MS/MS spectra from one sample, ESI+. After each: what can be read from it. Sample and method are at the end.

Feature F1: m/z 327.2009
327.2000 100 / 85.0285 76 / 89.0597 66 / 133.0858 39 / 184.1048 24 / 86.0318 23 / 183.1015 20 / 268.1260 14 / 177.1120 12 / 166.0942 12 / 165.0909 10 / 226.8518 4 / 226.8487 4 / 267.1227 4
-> Tentatively heptaethylene glycol, OCCOCCOCCOCCOCCOCCOCCO (C14H30O8, [M+H]+). (p = 0.58). Collision energy 30.
Chance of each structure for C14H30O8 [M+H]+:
- heptaethylene glycol, OCCOCCOCCOCCOCCOCCOCCO, p=0.58
- something else, p=0.42
Peak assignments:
- 85.0285 = C4H5O2+
- 89.0597 = C4H9O2+
- 133.0858 = C6H13O3+
- 165.0909 = C10H13O2+
- 177.1120 = C8H17O4+
- 327.2000 = C14H31O8+ precursor

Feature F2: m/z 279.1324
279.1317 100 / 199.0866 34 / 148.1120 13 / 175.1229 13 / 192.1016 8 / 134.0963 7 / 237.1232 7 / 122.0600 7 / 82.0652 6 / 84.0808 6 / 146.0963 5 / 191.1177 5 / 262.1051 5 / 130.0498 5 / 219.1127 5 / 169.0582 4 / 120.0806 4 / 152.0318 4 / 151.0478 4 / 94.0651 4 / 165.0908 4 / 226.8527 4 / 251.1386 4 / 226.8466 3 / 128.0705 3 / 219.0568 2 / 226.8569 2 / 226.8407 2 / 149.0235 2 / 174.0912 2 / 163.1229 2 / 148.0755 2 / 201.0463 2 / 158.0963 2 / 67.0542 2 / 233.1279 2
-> Tentative composition C12H20N2NaO4+. Another ion of the same compound would help confirm this. (p = 0.76). Collision energy 30.
Peak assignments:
- 67.0542 = C5H7+
- 82.0652 = C5H8N+
- 84.0808 = C5H10N+
- 94.0651 = C6H8N+
- 120.0806 = C8H10N+
- 122.0600 = C7H8NO+
- 128.0705 = C6H10NO2+
- 130.0498 = C5H8NO3+
- 134.0963 = C9H12N+
- 146.0963 = C10H12N+
- 148.0755 = C9H10NO+
- 148.1120 = C10H14N+
- 149.0235 = C8H5O3+
- 151.0478 = C5H8N2NaO2+
- 152.0318 = C5H7NNaO3+
- 158.0963 = C11H12N+
- 163.1229 = C10H15N2+
- 165.0908 = C10H13O2+
- 169.0582 = C5H10N2NaO3+
- 174.0912 = C11H12NO+
- 175.1229 = C11H15N2+
- 191.1177 = C11H15N2O+ loss of CH5NaO3
- 192.1016 = C11H14NO2+ loss of CH6NNaO2
- 219.1127 = C12H15N2O2+ loss of H5NaO2
- 237.1232 = C12H17N2O3+ loss of H3NaO
- 262.1051 = C12H17NNaO4+ loss of NH3
- 279.1317 = C12H20N2NaO4+ precursor

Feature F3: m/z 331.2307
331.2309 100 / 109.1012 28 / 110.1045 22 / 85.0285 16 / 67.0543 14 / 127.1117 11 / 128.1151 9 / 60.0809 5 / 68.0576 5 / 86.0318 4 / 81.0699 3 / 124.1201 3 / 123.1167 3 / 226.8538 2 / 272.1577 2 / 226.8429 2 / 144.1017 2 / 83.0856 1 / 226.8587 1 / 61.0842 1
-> Tentative composition C17H32NO5+. The selected precursor is its M+1 isotope peak. (p = 0.69). Collision energy 30.
